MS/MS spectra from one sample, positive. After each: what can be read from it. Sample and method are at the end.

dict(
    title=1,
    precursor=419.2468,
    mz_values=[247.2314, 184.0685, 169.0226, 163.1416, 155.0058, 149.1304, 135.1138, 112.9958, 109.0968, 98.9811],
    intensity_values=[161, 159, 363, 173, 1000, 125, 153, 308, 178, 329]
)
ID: By mass alone: 169.0226 C6H5N2O4+. No confident formula. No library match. Retention time: 7.2 min.

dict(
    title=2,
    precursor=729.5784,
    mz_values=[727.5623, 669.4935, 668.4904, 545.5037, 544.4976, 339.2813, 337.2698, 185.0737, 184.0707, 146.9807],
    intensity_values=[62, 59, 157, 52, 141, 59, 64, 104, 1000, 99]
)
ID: Ion formula probably C39H81N2NaO6P+. What was isolated is the M+2 isotope of that ion. Confidence 0.68. Retention time: 11.1 min.

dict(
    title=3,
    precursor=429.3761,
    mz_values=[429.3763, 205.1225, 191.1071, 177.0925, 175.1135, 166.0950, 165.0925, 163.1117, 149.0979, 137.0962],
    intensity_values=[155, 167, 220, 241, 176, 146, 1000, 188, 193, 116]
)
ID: Ion formula C29H49O2+; adduct and structure open. A better scan would help confirm this. Retention time: 12.1 min.

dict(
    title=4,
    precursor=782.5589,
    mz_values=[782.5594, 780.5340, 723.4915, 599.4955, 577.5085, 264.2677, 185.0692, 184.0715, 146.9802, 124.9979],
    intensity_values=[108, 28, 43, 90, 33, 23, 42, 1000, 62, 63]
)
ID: Ion formula probably C42H82NNaO8P+. A better scan would help confirm this. Confidence 0.59. Retention time: 9.2 min.
Peaks: 146.9802 = C2H5NaO4P+; 723.4915 = C39H73NaO8P+ (loss of C3H9N); 782.5594 = C42H82NNaO8P+ (precursor)

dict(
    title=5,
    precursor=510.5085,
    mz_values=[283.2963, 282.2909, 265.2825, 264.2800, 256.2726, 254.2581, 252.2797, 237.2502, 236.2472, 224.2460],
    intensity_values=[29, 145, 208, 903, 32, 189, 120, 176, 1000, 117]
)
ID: No confident formula. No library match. Retention time: 12.3 min.

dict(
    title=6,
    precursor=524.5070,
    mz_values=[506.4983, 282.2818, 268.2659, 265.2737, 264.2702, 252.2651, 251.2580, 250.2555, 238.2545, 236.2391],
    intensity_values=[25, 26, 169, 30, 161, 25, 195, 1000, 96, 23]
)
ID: Ion formula probably C33H66NO3+. This ion alone may not settle the call. Some main peaks are unassigned, so the spectrum may be mixed. Retention time: 12.6 min.

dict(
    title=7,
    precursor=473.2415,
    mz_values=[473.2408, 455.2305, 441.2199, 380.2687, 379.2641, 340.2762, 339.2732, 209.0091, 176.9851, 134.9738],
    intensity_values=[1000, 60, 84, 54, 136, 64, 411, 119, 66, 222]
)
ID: Mass differences fit H2O to 455.2305. No confident formula. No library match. Retention time: 6.9 min.

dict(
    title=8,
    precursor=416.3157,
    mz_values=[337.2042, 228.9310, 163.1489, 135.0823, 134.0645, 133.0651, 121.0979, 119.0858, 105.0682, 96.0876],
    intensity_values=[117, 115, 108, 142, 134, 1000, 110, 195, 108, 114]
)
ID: Ion formula probably C26H42NO3+. Retention time: 5.4 min.

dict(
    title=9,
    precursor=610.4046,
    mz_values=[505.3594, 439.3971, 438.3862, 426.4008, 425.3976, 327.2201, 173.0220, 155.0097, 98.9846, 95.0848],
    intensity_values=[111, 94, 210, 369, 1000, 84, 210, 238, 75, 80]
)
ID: Probably LPS 24:0, C30H60NO9P, as [M+H]+. Confidence 0.78. Retention time: 9.4 min.
Peaks: 95.0848 = C7H11+; 98.9846 = H4O4P+; 155.0097 = C3H8O5P+; 425.3976 = C27H53O3+

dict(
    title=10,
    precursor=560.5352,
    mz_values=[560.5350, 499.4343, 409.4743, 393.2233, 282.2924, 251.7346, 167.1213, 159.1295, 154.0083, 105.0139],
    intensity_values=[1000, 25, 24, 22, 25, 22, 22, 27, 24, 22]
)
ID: Ion formula probably C35H71NNaO2+. This ion alone may not settle the call. Retention time: 12.8 min.

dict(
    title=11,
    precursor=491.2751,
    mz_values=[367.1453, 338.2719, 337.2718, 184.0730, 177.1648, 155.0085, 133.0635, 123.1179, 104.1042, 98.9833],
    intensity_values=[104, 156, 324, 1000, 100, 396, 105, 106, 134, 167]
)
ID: By mass alone: 123.1179 C9H15+. No confident formula. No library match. Retention time: 5.7 min.

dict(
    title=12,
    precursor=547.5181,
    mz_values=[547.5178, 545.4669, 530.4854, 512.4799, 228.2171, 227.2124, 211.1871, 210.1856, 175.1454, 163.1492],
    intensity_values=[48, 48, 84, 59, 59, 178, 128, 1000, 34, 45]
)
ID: Formula candidates: C35H67N2O2+, score 0.91. The first would be C35H66N2O2 as [M+H]+. Under C35H67N2O2+: main product ions: 530.4854 C35H64NO2+, 512.4799 C35H62NO+, 227.2124 C13H27N2O+, 210.1856 C13H24NO+. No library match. Retention time: 12.1 min.

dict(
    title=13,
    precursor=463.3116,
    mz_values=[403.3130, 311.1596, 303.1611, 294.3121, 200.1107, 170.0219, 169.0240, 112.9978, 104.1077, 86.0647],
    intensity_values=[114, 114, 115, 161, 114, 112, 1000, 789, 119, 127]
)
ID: By mass alone: 104.1077 C5H14NO+. No confident formula. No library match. Retention time: 8.9 min.

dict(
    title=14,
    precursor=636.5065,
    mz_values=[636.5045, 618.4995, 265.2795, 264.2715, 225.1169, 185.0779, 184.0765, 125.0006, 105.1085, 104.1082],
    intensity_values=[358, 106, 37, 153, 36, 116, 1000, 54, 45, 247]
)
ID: Tentatively the lipid SM 28:1;O2 (C33H67N2O6P, [M+NH4]+). Confidence 0.58. Retention time: 10.8 min.
Peaks: 125.0006 = C2H6O4P+; 184.0765 = C12H10NO+; 618.4995 = C33H69N3O5P+ (loss of H2O); 636.5045 = C33H71N3O6P+ (precursor)

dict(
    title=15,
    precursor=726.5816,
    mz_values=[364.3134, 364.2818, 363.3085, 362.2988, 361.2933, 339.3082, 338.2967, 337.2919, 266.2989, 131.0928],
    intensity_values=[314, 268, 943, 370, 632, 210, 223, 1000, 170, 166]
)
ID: Ion formula probably C42H81NO6P+. This ion alone may not settle the call. Retention time: 12.6 min.

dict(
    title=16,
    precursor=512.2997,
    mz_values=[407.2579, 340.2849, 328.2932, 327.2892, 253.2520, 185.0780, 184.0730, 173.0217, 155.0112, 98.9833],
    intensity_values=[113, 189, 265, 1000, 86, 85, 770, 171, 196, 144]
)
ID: Tentatively the lipid LPS 17:0 (C23H46NO9P, [M+H]+). Confidence 0.56. Retention time: 6.2 min.
Peaks: 98.9833 = H4O4P+; 184.0730 = C5H15NO4P+; 253.2520 = C17H33O+; 327.2892 = C20H39O3+; 340.2849 = C20H38NO3+; 407.2579 = C20H40O6P+

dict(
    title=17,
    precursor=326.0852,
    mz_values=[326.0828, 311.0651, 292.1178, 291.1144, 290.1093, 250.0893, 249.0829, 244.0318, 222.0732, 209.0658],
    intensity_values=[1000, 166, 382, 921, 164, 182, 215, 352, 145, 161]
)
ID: [M+H]+ of C18H13ClFN3; best candidate, uncertain: Midazolam, Cc1ncc2n1-c1ccc(Cl)cc1C(c1ccccc1F)=NC2. Class: Benzodiazepines. Confidence 0.58. Retention time: 3.1 min.
Peaks: 244.0318 = C14H8ClFN+ (loss of C4H6N2); 249.0829 = C16H10FN2+ (loss of C2H4ClN); 290.1093 = C18H13FN3+ (loss of HCl); 326.0828 = C18H14ClFN3+ (precursor)
Structure candidates for C18H13ClFN3 [M+H]+, most likely first: Midazolam, Cc1ncc2n1-c1ccc(Cl)cc1C(c1ccccc1F)=NC2 (0.58); something else (0.42)

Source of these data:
Organism: Homo sapiens
Acquired on: maXis
Preparation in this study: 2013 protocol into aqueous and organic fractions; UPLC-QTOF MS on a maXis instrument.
Method: organic extract, maXis
Material: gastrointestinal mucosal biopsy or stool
Data set: Human dataset
